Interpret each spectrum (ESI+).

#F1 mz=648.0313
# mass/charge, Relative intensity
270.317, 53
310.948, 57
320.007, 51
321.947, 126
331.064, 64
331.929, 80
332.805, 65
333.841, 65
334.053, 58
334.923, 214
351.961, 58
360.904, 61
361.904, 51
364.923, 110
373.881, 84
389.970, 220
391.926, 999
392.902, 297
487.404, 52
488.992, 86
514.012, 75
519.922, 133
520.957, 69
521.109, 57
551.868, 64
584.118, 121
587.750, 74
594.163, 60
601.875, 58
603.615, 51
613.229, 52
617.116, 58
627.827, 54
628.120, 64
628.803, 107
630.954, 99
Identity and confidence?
Reads as inorganic or metal-containing ion. (p = 0.65). Retention 133 s.

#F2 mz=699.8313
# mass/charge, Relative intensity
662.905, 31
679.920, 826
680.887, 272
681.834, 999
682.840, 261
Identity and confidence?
Reads as inorganic or metal-containing ion. (p = 0.65). Retention 313 s.

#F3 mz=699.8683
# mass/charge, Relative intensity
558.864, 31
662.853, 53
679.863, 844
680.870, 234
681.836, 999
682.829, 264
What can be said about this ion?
Reads as inorganic or metal-containing ion. (p = 0.65). Retention 320 s.

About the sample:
Species: Fungi
Instrument: amaZon X
Preparation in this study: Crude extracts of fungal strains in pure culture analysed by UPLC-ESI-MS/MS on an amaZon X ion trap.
Sample: method: UPLC-ESI-MS/MS, amaZon X; material: crude extract of pure fungal culture; setting: root endosphere isolate
Study: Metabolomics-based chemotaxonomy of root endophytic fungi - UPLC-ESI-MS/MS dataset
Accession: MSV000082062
